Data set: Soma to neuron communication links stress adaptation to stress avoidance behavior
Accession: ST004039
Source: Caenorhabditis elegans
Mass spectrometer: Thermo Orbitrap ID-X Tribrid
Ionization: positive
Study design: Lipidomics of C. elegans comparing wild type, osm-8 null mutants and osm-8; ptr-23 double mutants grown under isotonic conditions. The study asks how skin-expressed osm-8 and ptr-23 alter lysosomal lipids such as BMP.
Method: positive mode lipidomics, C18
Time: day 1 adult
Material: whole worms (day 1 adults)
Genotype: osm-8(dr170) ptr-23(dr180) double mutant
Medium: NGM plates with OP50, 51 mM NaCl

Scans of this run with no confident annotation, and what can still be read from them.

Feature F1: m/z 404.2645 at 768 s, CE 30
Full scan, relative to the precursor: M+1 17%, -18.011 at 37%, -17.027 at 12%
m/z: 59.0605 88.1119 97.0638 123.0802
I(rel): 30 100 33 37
ann: - [C5H14N+] [C6H9O+] [C8H11O+]
Best ion formula, uncertain: C20H38NO7+. This ion alone may not settle the call. Confidence 0.60.

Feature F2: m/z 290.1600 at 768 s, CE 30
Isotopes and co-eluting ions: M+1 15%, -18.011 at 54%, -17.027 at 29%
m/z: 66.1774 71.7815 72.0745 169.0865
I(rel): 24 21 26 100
ann: - - - [C9H13O3+]
The ion is C13H24NO6+. A better scan would help confirm this. Confidence 0.96.
Structure candidates for C13H23NO6 [M+H]+, most likely first: diethyl 2-[(2S)-4-methyl-1-nitropentan-2-yl]propanedioate, CCOC(=O)C(C(=O)OCC)C(CC(C)C)C[N+](=O)[O-]: 0.24 | not listed: 0.76

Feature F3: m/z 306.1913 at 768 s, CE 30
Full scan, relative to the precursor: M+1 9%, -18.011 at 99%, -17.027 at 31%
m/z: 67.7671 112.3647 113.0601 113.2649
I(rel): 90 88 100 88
The ion is C14H28NO6+. This ion alone may not settle the call. Much of the strong signal is not assigned to this ion.

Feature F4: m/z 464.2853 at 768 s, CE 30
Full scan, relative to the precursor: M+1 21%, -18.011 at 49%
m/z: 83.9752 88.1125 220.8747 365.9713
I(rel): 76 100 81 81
Best ion formula, uncertain: C22H42NO9+. This ion alone may not settle the call. Much of the strong signal is not assigned to this ion.

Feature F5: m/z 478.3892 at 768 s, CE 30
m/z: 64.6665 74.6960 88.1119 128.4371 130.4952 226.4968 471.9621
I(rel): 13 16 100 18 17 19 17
ann: - - [C5H14N+] - - - -
Best ion formula, uncertain: C29H52NO4+. A better scan would help confirm this. Confidence 0.90. The spectrum may be mixed.

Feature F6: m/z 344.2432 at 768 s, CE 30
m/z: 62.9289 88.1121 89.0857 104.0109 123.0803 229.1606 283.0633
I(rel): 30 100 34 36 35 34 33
ann: - [C5H14N+] - - [C8H11O+] - -
Best ion formula, uncertain: C18H34NO5+. Confidence 0.59. The spectrum may be mixed.

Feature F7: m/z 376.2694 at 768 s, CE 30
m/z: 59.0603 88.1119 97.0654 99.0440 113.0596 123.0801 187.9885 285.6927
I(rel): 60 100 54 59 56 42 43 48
ann: - [C5H14N+] [C6H9O+] [C5H7O2+] [C6H9O2+] [C8H11O+] - -
Best ion formula, uncertain: C19H38NO6+. A better scan would help confirm this. Confidence 0.71. The spectrum may be mixed.

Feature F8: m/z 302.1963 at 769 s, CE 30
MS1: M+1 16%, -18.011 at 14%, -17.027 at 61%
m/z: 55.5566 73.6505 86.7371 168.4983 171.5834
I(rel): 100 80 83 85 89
Best ion formula, uncertain: C15H28NO5+. A better scan would help confirm this. Much of the strong signal is not assigned to this ion.

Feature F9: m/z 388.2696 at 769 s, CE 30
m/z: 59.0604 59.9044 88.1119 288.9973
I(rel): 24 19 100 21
ann: - - [C5H14N+] -
Best ion formula, uncertain: C20H38NO6+. This ion alone may not settle the call. Confidence 0.67. The spectrum may be mixed.

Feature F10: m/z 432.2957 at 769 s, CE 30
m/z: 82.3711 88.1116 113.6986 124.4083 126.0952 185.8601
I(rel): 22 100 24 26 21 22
Best ion formula, uncertain: C22H42NO7+. A better scan would help confirm this. Much of the strong signal is not assigned to this ion. The spectrum may be mixed.

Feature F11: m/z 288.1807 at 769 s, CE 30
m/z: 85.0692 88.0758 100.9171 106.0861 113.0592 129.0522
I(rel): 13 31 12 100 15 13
ann: - [C4H10NO+] - [C4H12NO2+] [C6H9O2+] -
The ion is C14H26NO5+. A better scan would help confirm this. Confidence 0.96. The spectrum may be mixed.

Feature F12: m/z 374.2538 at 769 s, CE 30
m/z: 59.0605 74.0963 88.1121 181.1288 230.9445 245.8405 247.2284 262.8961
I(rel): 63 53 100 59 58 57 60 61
Best ion formula, uncertain: C19H36NO6+. A better scan would help confirm this. Much of the strong signal is not assigned to this ion. The spectrum may be mixed.

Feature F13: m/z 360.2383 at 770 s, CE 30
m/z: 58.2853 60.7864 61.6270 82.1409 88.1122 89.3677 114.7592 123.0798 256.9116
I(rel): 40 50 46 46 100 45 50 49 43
Best ion formula, uncertain: C18H34NO6+. This ion alone may not settle the call. Much of the strong signal is not assigned to this ion. The spectrum may be mixed.

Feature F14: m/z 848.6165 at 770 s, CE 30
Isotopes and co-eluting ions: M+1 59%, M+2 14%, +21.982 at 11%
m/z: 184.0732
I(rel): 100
ann: [C5H15NO4P+]
C49H87NO8P+; most likely C49H86NO8P as [M+H]+. No structure assigned. A better scan would help confirm this. Confidence 0.72.

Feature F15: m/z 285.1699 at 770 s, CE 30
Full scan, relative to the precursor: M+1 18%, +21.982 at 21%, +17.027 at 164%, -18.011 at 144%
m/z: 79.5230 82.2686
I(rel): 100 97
Best ion formula, uncertain: C15H25O5+. This ion alone may not settle the call. Much of the strong signal is not assigned to this ion.

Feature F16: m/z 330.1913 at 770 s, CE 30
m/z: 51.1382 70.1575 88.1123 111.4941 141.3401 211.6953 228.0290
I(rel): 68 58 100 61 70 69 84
Best ion formula, uncertain: C16H28NO6+. A better scan would help confirm this. Much of the strong signal is not assigned to this ion. The spectrum may be mixed.

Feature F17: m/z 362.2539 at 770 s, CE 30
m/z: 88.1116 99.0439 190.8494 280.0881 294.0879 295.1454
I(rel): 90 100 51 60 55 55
The ion is C18H36NO6+. A better scan would help confirm this. Much of the strong signal is not assigned to this ion. The spectrum may be mixed.

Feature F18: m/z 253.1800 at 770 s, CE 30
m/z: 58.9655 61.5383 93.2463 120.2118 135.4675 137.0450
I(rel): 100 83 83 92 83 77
The ion is C15H25O3+. A better scan would help confirm this. Much of the strong signal is not assigned to this ion. The spectrum may be mixed.

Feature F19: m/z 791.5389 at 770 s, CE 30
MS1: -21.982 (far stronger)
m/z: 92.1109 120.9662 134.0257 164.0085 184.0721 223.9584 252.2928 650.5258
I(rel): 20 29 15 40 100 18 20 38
Best ion formula, uncertain: C43H78NNaO8P+. What was isolated is the M+1 isotope of that ion. Confidence 0.80.

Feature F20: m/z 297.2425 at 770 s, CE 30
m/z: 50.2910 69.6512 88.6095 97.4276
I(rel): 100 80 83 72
Best ion formula, uncertain: C18H33O3+. A better scan would help confirm this. Much of the strong signal is not assigned to this ion. The spectrum may be mixed.

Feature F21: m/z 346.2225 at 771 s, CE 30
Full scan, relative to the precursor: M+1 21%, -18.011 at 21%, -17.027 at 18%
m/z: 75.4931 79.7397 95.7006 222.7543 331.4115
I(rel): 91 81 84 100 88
Best ion formula, uncertain: C17H32NO6+. A better scan would help confirm this. Much of the strong signal is not assigned to this ion.

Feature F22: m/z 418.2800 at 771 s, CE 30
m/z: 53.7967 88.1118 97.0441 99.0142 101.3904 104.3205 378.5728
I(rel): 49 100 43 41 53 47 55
Best ion formula, uncertain: C21H40NO7+. This ion alone may not settle the call. Much of the strong signal is not assigned to this ion. The spectrum may be mixed.

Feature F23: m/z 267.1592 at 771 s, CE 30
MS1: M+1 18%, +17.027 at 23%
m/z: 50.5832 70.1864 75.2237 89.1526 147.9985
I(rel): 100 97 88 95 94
The ion is C15H23O4+. A better scan would help confirm this. Much of the strong signal is not assigned to this ion.

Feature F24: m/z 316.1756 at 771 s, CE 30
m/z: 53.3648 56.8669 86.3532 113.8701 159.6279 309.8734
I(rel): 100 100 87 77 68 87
Best ion formula, uncertain: C15H26NO6+. A better scan would help confirm this. Much of the strong signal is not assigned to this ion. The spectrum may be mixed.

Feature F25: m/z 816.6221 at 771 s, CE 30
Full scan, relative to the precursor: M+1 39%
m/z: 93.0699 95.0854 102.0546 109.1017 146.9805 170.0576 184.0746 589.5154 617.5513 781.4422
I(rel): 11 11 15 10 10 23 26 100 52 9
Low-mass fragments fit 102.0546 C4H8NO2+, 95.0854 C7H11+, 93.0699 C7H9+.

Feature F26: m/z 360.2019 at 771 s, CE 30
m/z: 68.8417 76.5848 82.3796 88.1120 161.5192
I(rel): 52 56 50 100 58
Best ion formula, uncertain: C17H30NO7+. This ion alone may not settle the call. Much of the strong signal is not assigned to this ion. The spectrum may be mixed.

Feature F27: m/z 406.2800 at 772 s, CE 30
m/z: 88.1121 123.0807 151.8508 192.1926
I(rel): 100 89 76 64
ann: [C5H14N+] [C8H11O+] - -
Best ion formula, uncertain: C20H40NO7+. A better scan would help confirm this. Confidence 0.83. The spectrum may be mixed.

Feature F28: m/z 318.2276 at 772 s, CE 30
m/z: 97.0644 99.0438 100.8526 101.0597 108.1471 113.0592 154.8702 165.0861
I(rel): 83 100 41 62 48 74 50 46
ann: [C6H9O+] [C5H7O2+] - [C5H9O2+] - [C6H9O2+] - -
Best ion formula, uncertain: C16H32NO5+. A better scan would help confirm this. Confidence 0.88. The spectrum may be mixed.

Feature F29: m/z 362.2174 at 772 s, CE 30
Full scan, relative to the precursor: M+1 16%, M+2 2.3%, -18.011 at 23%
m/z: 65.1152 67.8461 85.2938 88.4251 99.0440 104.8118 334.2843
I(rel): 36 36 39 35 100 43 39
Best ion formula, uncertain: C17H32NO7+. A better scan would help confirm this. Much of the strong signal is not assigned to this ion.

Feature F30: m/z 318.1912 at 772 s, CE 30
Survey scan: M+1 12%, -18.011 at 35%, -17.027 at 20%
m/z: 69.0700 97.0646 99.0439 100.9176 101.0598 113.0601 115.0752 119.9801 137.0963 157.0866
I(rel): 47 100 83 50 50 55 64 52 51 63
ann: [C5H9+] [C6H9O+] [C5H7O2+] - [C5H9O2+] [C6H9O2+] [C6H11O2+] - [C9H13O+] [C8H13O3+]
C15H28NO6+; most likely C15H24O6 as [M+NH4]+. No structure assigned. A better scan would help confirm this. Confidence 0.87.
